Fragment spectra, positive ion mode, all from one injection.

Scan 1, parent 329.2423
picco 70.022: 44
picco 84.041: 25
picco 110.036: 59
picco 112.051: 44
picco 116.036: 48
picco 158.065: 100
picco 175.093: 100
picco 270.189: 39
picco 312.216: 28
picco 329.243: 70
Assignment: Precursor loses NH3 to 312.216. Retention time: 3.7 min.

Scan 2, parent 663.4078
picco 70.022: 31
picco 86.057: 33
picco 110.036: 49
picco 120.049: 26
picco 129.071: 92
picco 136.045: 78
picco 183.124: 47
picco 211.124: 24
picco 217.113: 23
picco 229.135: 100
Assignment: Not annotated. Retention time: 3.7 min.

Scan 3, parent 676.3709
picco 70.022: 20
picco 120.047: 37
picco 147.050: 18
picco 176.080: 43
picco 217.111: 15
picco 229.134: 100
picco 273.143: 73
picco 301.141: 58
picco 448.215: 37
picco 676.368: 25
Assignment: Not annotated. Retention time: 3.7 min.

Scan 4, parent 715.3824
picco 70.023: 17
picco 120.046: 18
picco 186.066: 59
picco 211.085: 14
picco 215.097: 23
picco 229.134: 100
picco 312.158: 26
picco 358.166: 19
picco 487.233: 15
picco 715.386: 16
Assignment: No confident match or formula. Retention time: 3.8 min.

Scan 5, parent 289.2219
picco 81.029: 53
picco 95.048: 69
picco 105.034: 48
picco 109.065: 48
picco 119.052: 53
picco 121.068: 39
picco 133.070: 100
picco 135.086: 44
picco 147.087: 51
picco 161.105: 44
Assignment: Unknown. Retention time: 3.9 min.

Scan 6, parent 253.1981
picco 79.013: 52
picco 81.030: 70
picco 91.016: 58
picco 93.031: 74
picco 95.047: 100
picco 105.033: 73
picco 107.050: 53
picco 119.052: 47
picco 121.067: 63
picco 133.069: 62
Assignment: Unknown. Retention time: 3.9 min.

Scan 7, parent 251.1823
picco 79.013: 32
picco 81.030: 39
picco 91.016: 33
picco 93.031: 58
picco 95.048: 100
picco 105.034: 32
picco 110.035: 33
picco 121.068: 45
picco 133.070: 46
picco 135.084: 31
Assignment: No confident match or formula. Retention time: 3.9 min.

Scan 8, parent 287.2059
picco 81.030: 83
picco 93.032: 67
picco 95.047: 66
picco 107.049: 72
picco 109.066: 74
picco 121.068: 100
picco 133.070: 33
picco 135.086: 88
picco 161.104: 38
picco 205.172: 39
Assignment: No confident match or formula. Retention time: 4.0 min.

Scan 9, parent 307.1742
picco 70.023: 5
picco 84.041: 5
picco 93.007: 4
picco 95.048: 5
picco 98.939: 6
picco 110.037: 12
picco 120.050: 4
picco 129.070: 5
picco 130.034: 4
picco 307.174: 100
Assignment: Unassigned. Retention time: 4.0 min.

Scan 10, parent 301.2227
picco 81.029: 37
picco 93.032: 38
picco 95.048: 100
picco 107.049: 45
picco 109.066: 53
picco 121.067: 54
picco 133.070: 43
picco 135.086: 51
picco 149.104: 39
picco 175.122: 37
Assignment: Unassigned. Retention time: 4.2 min.

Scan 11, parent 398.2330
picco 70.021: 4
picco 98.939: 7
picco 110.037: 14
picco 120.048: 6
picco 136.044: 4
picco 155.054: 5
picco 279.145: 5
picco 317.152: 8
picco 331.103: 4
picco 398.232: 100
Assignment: Ion formula probably C24H32NO4+. This scan alone may not settle the call. Retention time: 4.5 min.

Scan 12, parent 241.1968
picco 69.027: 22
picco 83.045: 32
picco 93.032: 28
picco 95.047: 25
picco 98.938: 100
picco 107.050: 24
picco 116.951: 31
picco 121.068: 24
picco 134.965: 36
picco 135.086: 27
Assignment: No confident match or formula. Retention time: 4.6 min.

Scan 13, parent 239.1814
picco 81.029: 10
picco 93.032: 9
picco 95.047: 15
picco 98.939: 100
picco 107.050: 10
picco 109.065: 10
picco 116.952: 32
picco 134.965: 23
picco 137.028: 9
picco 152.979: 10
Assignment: No confident match or formula. Retention time: 4.7 min.

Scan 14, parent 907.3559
picco 515.192: 1 (C27H31O10+)
picco 880.621: 1
picco 907.355: 100 (C42H60NaO20+ (precursor))
Assignment: Ion formula probably C42H60NaO20+. This scan alone may not settle the call. Retention time: 6.6 min.

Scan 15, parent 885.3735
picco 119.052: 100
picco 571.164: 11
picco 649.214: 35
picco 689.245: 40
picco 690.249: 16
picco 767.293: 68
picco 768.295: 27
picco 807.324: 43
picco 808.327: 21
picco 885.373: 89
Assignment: Ion formula probably C42H61O20+. Another ion of the same compound would help confirm this. Retention time: 6.6 min.

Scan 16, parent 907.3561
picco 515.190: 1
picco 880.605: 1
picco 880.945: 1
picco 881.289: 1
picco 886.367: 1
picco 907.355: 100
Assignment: Ion formula probably C42H60NaO20+. This scan alone may not settle the call. Retention time: 6.6 min.

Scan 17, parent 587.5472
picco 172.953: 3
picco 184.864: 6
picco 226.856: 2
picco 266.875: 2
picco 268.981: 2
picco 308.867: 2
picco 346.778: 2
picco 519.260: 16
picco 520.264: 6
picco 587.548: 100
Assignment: Likely inorganic or metal-containing ion. This scan alone may not settle the call. Retention time: 6.9 min.

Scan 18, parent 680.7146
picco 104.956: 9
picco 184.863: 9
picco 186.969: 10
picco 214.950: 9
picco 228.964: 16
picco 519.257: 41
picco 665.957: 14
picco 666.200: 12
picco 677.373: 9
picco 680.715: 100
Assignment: Likely inorganic or metal-containing ion. This scan alone may not settle the call. Retention time: 7.3 min.

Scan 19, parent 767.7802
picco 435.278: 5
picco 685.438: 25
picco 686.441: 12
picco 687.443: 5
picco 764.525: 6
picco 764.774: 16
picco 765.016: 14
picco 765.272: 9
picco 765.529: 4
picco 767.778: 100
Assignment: No annotation. Retention time: 8.0 min.

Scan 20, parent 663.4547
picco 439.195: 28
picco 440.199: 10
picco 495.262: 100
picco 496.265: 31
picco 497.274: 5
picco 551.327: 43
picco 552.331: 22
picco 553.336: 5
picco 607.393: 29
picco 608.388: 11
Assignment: Ion formula probably C42H64O4P+. The call may need more than this one scan. Retention time: 8.4 min.

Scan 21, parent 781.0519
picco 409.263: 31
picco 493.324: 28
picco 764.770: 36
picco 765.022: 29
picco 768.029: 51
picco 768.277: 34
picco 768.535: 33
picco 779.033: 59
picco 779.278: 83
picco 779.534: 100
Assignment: Ion formula probably C34H21O22+. This scan alone may not settle the call. Much of the strong signal is not assigned to this ion. Retention time: 8.9 min.

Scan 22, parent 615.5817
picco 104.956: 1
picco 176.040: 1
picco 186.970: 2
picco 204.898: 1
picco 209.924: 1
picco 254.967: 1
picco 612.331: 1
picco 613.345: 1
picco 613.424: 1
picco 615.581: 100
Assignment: Likely inorganic or metal-containing ion. This scan alone may not settle the call. Retention time: 9.0 min.

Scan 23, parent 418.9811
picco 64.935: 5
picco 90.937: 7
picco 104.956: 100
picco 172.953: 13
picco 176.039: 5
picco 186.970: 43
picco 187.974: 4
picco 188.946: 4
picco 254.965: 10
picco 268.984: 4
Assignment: Likely inorganic or metal-containing ion. Retention time: 9.5 min.

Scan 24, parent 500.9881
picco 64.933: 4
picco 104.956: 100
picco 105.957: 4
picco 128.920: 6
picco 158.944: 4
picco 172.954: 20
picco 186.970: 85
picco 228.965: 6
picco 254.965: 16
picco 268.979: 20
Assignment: Likely inorganic or metal-containing ion. Retention time: 9.5 min.

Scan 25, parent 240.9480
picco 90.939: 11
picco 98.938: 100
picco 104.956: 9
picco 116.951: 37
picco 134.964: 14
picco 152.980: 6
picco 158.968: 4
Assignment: Likely inorganic or metal-containing ion. Retention time: 9.5 min.

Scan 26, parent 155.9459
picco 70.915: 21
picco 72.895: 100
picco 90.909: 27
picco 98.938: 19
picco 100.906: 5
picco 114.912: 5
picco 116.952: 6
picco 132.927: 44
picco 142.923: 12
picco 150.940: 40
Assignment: Likely inorganic or metal-containing ion. Retention time: 9.6 min.

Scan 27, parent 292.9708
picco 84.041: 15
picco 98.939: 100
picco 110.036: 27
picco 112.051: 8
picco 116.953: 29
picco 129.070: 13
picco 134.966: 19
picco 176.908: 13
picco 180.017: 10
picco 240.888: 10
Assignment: Likely inorganic or metal-containing ion. This scan alone may not settle the call. Retention time: 9.7 min.

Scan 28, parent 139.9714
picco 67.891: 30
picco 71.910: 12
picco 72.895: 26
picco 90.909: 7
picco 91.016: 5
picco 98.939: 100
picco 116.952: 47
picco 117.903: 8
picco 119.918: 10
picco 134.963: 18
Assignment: Likely inorganic or metal-containing ion. Retention time: 9.7 min.

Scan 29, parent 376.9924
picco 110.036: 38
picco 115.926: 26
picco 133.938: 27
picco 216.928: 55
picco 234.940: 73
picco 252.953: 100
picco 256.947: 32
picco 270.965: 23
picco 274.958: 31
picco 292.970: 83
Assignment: Likely inorganic or metal-containing ion. Retention time: 9.8 min.

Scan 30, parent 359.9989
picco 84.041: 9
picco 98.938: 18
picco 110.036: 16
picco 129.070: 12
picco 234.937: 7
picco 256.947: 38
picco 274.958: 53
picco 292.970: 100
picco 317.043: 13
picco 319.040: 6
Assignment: Likely inorganic or metal-containing ion. Retention time: 9.8 min.

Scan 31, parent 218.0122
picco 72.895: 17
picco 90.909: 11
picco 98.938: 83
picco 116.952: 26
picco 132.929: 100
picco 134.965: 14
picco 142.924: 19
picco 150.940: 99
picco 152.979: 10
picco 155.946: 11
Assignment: Likely inorganic or metal-containing ion. Retention time: 9.8 min.

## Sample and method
Sample origin: Paenibacillus
MS platform: impact HD
Study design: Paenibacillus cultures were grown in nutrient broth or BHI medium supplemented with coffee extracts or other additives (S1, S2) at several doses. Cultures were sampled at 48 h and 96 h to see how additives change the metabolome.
Material: bacterial culture extract
Time: 96 h
Medium: Nutrient Broth
Data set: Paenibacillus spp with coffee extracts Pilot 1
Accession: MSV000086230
